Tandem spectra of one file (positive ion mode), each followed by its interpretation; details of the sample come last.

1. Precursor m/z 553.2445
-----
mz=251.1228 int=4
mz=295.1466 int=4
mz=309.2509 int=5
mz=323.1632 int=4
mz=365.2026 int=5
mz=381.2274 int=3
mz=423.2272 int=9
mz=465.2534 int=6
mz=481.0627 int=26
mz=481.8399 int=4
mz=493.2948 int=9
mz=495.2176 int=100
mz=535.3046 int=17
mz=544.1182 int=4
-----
Tentative composition C29H38NaO9+. A better scan would help confirm this. Much of the strong signal is not assigned to this ion. Retention time: 257 s.

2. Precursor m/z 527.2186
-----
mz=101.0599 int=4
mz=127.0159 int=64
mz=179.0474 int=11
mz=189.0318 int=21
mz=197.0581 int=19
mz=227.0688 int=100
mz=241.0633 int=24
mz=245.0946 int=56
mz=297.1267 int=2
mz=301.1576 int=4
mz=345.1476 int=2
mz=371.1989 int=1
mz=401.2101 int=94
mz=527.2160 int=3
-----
C22H41O10P2+; most likely C22H40O10P2 as [M+H]+. No structure assigned. Retention time: 263 s.
Peak assignments: m/z 527.2160 C22H41O10P2+ precursor | m/z 401.2101 C20H34O6P+ | m/z 245.0946 C11H18O4P+ | m/z 241.0633 C11H14O4P+ | m/z 227.0688 C7H16O6P+ | m/z 197.0581 C6H14O5P+ | m/z 189.0318 C7H10O4P+ | m/z 179.0474 C6H12O4P+ | m/z 127.0159 C2H8O4P+ | m/z 101.0599 C5H9O2+
Candidates for C22H40O10P2 [M+H]+, with the chance of each: COP(=O)(OC)OCC(CO)(CO)COP(=O)(OC)Oc1ccc(C(C)(C)C)cc1C(C)(C)C (in silico) 0.14 | something else 0.86

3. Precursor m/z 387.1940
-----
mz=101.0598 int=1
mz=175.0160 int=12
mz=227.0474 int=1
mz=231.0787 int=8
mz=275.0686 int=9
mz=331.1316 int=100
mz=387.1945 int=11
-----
Neutral losses: C4H8 to 331.1316. Formula candidates: C19H32O6P+ 0.56; C24H28NaO3+ 0.09. The first would be C19H31O6P as [M+H]+. Under C19H32O6P+: fragments: 331.1316 C15H24O6P+, 275.0686 C11H16O6P+, 231.0787 C10H16O4P+, 175.0160 C6H8O4P+. Retention time: 271 s.

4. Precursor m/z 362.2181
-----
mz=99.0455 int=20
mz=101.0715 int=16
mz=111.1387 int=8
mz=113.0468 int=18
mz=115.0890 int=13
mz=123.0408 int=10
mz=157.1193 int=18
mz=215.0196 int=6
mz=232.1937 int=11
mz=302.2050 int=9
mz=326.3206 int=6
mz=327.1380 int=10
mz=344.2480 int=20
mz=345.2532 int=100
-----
The ion is C17H32NO7+. A better scan would help confirm this. Much of the strong signal is not assigned to this ion. Retention time: 275 s.

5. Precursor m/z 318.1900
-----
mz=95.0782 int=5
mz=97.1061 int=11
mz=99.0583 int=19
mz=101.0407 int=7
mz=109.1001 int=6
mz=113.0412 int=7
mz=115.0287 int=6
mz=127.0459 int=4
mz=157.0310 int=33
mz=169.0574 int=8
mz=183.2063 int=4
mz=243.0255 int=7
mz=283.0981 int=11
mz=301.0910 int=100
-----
The ion is C15H28NO6+. A better scan would help confirm this. Much of the strong signal is not assigned to this ion. Retention time: 276 s.

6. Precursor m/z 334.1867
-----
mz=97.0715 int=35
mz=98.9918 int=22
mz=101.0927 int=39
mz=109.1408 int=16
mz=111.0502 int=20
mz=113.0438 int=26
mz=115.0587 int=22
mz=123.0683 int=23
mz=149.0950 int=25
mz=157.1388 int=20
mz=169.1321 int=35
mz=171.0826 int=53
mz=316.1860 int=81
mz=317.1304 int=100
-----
The ion is C15H28NO7+. A better scan would help confirm this. Much of the strong signal is not assigned to this ion. Retention time: 280 s.

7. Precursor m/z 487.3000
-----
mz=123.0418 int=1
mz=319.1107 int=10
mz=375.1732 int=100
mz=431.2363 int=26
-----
Tentatively CC(C)(C)c1cc2c(c(C(C)(C)C)c1)OP(=O)(O)Oc1c(cc(C(C)(C)C)cc1C(C)(C)C)C2 (C29H43O4P, [M+H]+). Retention time: 288 s.
Peak assignments: m/z 431.2363 C25H36O4P+ loss of C4H8 | m/z 375.1732 C21H28O4P+ | m/z 319.1107 C17H20O4P+
Candidates for C29H43O4P [M+H]+, with the chance of each: CC(C)(C)c1cc2c(c(C(C)(C)C)c1)OP(=O)(O)Oc1c(cc(C(C)(C)C)cc1C(C)(C)C)C2 0.52 | CC(C)(C)c1ccc2c(C(C)(C)C)c1Cc1c(C(C)(C)C)ccc(c1C(C)(C)C)OP(=O)(O)O2 0.04 | COP1(=O)Oc2c(cc(C(C)(C)C)cc2C(C)(C)C)-c2cc(C(C)(C)C)cc(C(C)(C)C)c2O1 0.04 | CC(C)(C)c1cc2c(c(C(C)(C)C)c1)Cc1c(cc(C(C)(C)C)cc1C(C)(C)C)OP(=O)(O)O2 0.04 | something else 0.36

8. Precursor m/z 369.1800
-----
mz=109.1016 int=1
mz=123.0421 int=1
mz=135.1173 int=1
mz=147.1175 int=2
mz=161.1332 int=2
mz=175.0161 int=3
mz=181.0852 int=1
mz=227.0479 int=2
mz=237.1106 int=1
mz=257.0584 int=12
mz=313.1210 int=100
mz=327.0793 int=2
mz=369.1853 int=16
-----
Tentative composition C21H25N2O4+. A better scan would help confirm this. Retention time: 292 s.

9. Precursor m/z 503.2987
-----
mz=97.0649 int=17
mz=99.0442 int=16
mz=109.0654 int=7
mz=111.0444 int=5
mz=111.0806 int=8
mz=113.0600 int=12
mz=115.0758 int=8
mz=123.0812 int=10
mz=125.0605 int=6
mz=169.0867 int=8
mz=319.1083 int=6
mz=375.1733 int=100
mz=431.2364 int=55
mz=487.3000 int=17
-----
Low-mass fragments fit 169.0867 C9H13O3+, 125.0605 C7H9O2+, 123.0812 C8H11O+, 115.0758 C6H11O2+, 113.0600 C6H9O2+, 111.0806 C7H11O+, 111.0444 C6H7O2+, 109.0654 C7H9O+, 99.0442 C5H7O2+, 97.0649 C6H9O+. Retention time: 296 s.

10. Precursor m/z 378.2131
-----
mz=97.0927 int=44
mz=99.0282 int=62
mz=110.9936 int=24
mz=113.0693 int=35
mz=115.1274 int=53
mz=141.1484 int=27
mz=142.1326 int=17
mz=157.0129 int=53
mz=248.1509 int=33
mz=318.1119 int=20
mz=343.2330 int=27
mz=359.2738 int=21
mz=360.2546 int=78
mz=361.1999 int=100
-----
Unassigned. Retention time: 298 s.

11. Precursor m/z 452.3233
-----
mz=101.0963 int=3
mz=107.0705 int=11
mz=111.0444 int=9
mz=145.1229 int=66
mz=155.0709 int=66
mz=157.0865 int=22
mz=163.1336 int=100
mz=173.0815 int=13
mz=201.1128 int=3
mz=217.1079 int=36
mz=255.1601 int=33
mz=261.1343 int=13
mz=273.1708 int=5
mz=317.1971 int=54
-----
[M+NH4]+ of C22H42O8, probably Bis[2-(2-butoxyethoxy)ethyl] hexandioate, CCCCOCCOCCOC(=O)CCCCC(=O)OCCOCCOCCCC. Retention time: 299 s.
Peak assignments: m/z 217.1079 C10H17O5+ | m/z 173.0815 C8H13O4+ | m/z 163.1336 C8H19O3+ | m/z 157.0865 C8H13O3+ | m/z 155.0709 C8H11O3+ | m/z 145.1229 C8H17O2+ | m/z 111.0444 C6H7O2+ | m/z 107.0705 C4H11O3+
Candidates for C22H42O8 [M+NH4]+, with the chance of each: Bis[2-(2-butoxyethoxy)ethyl] hexandioate, CCCCOCCOCCOC(=O)CCCCC(=O)OCCOCCOCCCC 0.72 | bis[2-[2-(2-methylpropoxy)ethoxy]ethyl] hexanedioate, CC(C)COCCOCCOC(=O)CCCCC(=O)OCCOCCOCC(C)C 0.07 | bis[2-(2-butoxyethoxy)ethyl] 3-methylpentanedioate, CCCCOCCOCCOC(=O)CC(C)CC(=O)OCCOCCOCCCC 0.03 | something else 0.18

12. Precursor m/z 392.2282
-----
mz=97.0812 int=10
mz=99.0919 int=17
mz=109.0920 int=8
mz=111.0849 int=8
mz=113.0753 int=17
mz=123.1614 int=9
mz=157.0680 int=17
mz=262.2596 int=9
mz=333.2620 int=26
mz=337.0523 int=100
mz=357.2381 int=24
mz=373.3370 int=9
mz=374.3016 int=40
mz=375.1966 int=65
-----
Tentative composition C18H34NO8+. A better scan would help confirm this. Much of the strong signal is not assigned to this ion. Retention time: 305 s.

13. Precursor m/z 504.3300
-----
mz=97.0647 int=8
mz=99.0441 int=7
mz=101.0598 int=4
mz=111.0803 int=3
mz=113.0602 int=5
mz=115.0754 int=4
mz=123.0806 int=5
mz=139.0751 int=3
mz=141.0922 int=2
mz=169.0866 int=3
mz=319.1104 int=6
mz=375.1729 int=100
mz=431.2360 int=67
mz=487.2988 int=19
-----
Low-mass fragments fit 113.0602 C6H9O2+, 99.0441 C5H7O2+. Retention time: 307 s.

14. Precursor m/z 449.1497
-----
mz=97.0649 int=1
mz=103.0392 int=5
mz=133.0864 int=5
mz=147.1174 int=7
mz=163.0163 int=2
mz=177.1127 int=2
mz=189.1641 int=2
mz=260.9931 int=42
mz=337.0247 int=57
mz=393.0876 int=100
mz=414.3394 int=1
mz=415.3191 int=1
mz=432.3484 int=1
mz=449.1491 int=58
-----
Neutral losses: C4H8 to 393.0876. Low-mass fragments fit 147.1174 C11H15+, 133.0864 C6H13O3+. Formula candidates: C20H25N4O6S+ 0.49; C19H31O8P2+ 0.31; C24H27NaO5P+ 0.14. Retention time: 310 s.

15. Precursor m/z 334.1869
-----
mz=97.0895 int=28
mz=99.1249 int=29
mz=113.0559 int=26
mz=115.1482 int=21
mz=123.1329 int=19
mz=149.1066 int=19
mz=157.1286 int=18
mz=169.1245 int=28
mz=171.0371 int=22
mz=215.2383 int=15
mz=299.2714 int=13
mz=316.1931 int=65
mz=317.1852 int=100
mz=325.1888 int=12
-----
The ion is C15H28NO7+. A better scan would help confirm this. Retention time: 313 s.

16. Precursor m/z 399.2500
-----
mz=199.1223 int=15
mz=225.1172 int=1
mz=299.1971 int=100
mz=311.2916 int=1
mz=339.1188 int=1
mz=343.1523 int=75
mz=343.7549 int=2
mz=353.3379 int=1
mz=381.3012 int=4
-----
The ion is C18H40O7P+. A better scan would help confirm this. Retention time: 315 s.

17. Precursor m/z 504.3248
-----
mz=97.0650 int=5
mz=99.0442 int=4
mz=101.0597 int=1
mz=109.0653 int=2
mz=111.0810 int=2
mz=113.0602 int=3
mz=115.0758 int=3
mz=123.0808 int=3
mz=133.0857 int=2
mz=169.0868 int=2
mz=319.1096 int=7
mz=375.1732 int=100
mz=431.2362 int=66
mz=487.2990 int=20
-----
Tentative composition C29H47NO4P+. Retention time: 317 s.
Peak assignments: m/z 487.2990 C29H44O4P+ loss of NH3 | m/z 431.2362 C25H36O4P+ loss of C4H11N | m/z 375.1732 C21H28O4P+ | m/z 319.1096 C17H20O4P+ | m/z 97.0650 C6H9O+
Candidates for C29H43O4P [M+NH4]+, with the chance of each: CC(C)(C)c1cc2c(c(C(C)(C)C)c1)OP(=O)(O)Oc1c(cc(C(C)(C)C)cc1C(C)(C)C)C2 0.47 | something else 0.53

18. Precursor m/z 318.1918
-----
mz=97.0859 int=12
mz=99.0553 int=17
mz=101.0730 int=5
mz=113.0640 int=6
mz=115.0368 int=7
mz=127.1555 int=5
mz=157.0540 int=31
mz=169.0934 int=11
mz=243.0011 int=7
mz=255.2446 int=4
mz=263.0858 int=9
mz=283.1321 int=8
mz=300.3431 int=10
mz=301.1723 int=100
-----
The ion is C15H28NO6+. A better scan would help confirm this. Much of the strong signal is not assigned to this ion. Retention time: 318 s.

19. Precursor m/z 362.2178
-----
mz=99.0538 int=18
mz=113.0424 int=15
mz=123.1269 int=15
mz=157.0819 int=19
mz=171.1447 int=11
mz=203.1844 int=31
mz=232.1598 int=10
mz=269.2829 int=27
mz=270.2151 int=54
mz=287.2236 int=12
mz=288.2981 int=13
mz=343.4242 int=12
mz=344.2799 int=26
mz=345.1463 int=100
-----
The ion is C17H32NO7+. A better scan would help confirm this. Much of the strong signal is not assigned to this ion. Retention time: 319 s.

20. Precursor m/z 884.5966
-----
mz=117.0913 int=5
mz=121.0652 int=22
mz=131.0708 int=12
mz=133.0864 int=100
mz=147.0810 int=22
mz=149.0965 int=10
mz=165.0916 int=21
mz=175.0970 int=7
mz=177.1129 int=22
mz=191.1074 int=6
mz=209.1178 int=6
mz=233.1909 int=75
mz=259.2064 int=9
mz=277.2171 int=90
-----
C44H86NO16+; most likely C44H82O16 as [M+NH4]+. No structure assigned. Retention time: 322 s.
Peak assignments: m/z 277.2171 C18H29O2+ | m/z 259.2064 C18H27O+ | m/z 233.1909 C16H25O+ | m/z 209.1178 C12H17O3+ | m/z 191.1074 C12H15O2+ | m/z 177.1129 C8H17O4+ | m/z 175.0970 C8H15O4+ | m/z 165.0916 C10H13O2+ | m/z 149.0965 C10H13O+ | m/z 147.0810 C10H11O+ | m/z 133.0864 C6H13O3+ | m/z 131.0708 C6H11O3+ | m/z 121.0652 C8H9O+ | m/z 117.0913 C6H13O2+
Candidates for C44H82O16 [M+NH4]+, with the chance of each: CC(C)(C)CC(C)(C)c1ccc(OCCOCCOCCOCCOCCOCCOCCOCCOCCOCCOCCOCCOCCOCCOCCO)cc1 0.42 | CCCCCCCCc1ccc(OCCOCCOCCOCCOCCOCCOCCOCCOCCOCCOCCOCCOCCOCCOCCO)cc1 0.12 | something else 0.46

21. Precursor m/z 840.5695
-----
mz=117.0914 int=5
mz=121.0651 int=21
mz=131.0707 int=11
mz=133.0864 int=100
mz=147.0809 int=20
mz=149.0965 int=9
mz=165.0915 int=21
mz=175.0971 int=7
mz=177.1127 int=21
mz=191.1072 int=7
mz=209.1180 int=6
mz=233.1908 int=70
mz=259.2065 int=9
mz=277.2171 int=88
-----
C42H82NO15+; most likely C42H78O15 as [M+NH4]+. No structure assigned. Retention time: 324 s.
Peak assignments: m/z 277.2171 C18H29O2+ | m/z 259.2065 C18H27O+ | m/z 233.1908 C16H25O+ | m/z 209.1180 C12H17O3+ | m/z 191.1072 C12H15O2+ | m/z 177.1127 C8H17O4+ | m/z 175.0971 C8H15O4+ | m/z 165.0915 C10H13O2+ | m/z 149.0965 C10H13O+ | m/z 147.0809 C10H11O+ | m/z 133.0864 C6H13O3+ | m/z 131.0707 C6H11O3+ | m/z 121.0651 C8H9O+ | m/z 117.0914 C6H13O2+
Candidates for C42H78O15 [M+NH4]+, with the chance of each: Triton X-100.14, CC(C)(C)CC(C)(C)c1ccc(OCCOCCOCCOCCOCCOCCOCCOCCOCCOCCOCCOCCOCCOCCO)cc1 0.45 | CCCCCCCCc1ccc(OCCOCCOCCOCCOCCOCCOCCOCCOCCOCCOCCOCCOCCOCCO)cc1 0.15 | something else 0.40

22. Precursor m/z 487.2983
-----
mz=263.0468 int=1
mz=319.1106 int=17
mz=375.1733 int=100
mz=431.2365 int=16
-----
Tentatively CC(C)(C)c1cc2c(c(C(C)(C)C)c1)OP(=O)(O)Oc1c(cc(C(C)(C)C)cc1C(C)(C)C)C2 (C29H43O4P, [M+H]+). Retention time: 329 s.
Peak assignments: m/z 431.2365 C25H36O4P+ loss of C4H8 | m/z 375.1733 C21H28O4P+ | m/z 319.1106 C17H20O4P+
Candidates for C29H43O4P [M+H]+, with the chance of each: CC(C)(C)c1cc2c(c(C(C)(C)C)c1)OP(=O)(O)Oc1c(cc(C(C)(C)C)cc1C(C)(C)C)C2 0.54 | CC(C)(C)c1ccc2c(C(C)(C)C)c1Cc1c(C(C)(C)C)ccc(c1C(C)(C)C)OP(=O)(O)O2 0.04 | COP1(=O)Oc2c(cc(C(C)(C)C)cc2C(C)(C)C)-c2cc(C(C)(C)C)cc(C(C)(C)C)c2O1 0.04 | CC(C)(C)c1cc2c(c(C(C)(C)C)c1)Cc1c(cc(C(C)(C)C)cc1C(C)(C)C)OP(=O)(O)O2 0.04 | something else 0.34

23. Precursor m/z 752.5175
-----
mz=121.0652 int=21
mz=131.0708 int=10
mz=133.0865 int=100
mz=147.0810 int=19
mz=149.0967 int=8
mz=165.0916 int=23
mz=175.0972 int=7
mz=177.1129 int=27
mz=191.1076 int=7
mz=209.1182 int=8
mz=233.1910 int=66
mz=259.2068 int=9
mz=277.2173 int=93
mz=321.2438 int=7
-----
Tentatively CC(C)(C)CC(C)(C)c1ccc(OCCOCCOCCOCCOCCOCCOCCOCCOCCOCCOCCOCCO)cc1 or a related isomer (C38H70O13, [M+NH4]+). Retention time: 332 s.
Peak assignments: m/z 321.2438 C20H33O3+ | m/z 277.2173 C18H29O2+ | m/z 259.2068 C18H27O+ | m/z 233.1910 C16H25O+ | m/z 209.1182 C12H17O3+ | m/z 191.1076 C12H15O2+ | m/z 177.1129 C8H17O4+ | m/z 175.0972 C8H15O4+ | m/z 165.0916 C10H13O2+ | m/z 149.0967 C10H13O+ | m/z 147.0810 C10H11O+ | m/z 133.0865 C6H13O3+ | m/z 131.0708 C6H11O3+ | m/z 121.0652 C8H9O+
Candidates for C38H70O13 [M+NH4]+, with the chance of each: CC(C)(C)CC(C)(C)c1ccc(OCCOCCOCCOCCOCCOCCOCCOCCOCCOCCOCCOCCO)cc1 0.42 | CCCCCCCCc1ccc(OCCOCCOCCOCCOCCOCCOCCOCCOCCOCCOCCOCCO)cc1 0.17 | something else 0.41

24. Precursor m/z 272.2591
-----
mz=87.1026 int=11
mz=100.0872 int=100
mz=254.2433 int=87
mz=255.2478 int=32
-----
The ion is C16H34NO2+. Retention time: 333 s.

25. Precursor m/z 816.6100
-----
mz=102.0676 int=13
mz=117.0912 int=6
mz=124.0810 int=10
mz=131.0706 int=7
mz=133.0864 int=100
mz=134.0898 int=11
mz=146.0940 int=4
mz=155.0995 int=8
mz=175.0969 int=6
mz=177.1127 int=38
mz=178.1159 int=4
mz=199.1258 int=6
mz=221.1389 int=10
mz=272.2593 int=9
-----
Low-mass fragments fit 133.0864 C6H13O3+, 131.0706 C6H11O3+, 117.0912 C6H13O2+. Retention time: 339 s.

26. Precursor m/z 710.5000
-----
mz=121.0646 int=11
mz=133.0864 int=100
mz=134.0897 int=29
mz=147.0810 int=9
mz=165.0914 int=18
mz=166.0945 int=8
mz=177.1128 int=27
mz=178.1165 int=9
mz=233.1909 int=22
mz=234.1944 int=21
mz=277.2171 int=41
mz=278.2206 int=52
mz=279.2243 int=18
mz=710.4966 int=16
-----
Low-mass fragments fit 133.0864 C6H13O3+. Retention time: 341 s.

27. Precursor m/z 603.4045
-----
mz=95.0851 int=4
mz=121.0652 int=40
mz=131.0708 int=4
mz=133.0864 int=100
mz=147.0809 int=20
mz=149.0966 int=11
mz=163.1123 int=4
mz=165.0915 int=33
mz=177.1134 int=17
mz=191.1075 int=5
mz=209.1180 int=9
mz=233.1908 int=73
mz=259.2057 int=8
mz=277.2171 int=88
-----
Formula candidates: C39H55O5+ 0.53; C32H60O8P+ 0.23. The first would be C39H54O5 as [M+H]+. Under C39H55O5+: assigned ions: 277.2171 C18H29O2+, 259.2057 C18H27O+, 233.1908 C16H25O+, 209.1180 C12H17O3+, 191.1075 C12H15O2+, 165.0915 C10H13O2+, 149.0966 C10H13O+, 147.0809 C10H11O+, 131.0708 C6H11O3+, 121.0652 C8H9O+, 95.0851 C7H11+. Retention time: 344 s.

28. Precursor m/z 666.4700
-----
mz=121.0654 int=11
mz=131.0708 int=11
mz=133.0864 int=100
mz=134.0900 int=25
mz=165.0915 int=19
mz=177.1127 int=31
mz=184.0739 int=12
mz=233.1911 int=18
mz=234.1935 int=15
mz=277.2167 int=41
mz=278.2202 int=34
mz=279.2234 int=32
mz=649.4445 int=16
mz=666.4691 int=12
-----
Tentative composition C34H66NO11+. What was isolated is the M+2 isotope of that ion. Retention time: 346 s.

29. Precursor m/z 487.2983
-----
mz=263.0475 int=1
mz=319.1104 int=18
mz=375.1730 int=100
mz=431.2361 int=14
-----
Tentatively CC(C)(C)c1cc2c(c(C(C)(C)C)c1)OP(=O)(O)Oc1c(cc(C(C)(C)C)cc1C(C)(C)C)C2 (C29H43O4P, [M+H]+). Class: Organic phosphoric acids and derivatives. Retention time: 349 s.
Peak assignments: m/z 431.2361 C25H36O4P+ loss of C4H8 | m/z 375.1730 C21H28O4P+ | m/z 319.1104 C17H20O4P+
Candidates for C29H43O4P [M+H]+, with the chance of each: CC(C)(C)c1cc2c(c(C(C)(C)C)c1)OP(=O)(O)Oc1c(cc(C(C)(C)C)cc1C(C)(C)C)C2 0.54 | CC(C)(C)c1ccc2c(C(C)(C)C)c1Cc1c(C(C)(C)C)ccc(c1C(C)(C)C)OP(=O)(O)O2 0.04 | COP1(=O)Oc2c(cc(C(C)(C)C)cc2C(C)(C)C)-c2cc(C(C)(C)C)cc(C(C)(C)C)c2O1 0.04 | CC(C)(C)c1cc2c(c(C(C)(C)C)c1)Cc1c(cc(C(C)(C)C)cc1C(C)(C)C)OP(=O)(O)O2 0.04 | something else 0.34

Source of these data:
Instrument: LTQ Velos ETD
Study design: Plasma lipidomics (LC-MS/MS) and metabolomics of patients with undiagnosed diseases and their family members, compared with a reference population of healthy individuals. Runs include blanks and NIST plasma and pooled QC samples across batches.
Run type: pooled QC
Method: LC-MS/MS lipidomics, positive mode
Data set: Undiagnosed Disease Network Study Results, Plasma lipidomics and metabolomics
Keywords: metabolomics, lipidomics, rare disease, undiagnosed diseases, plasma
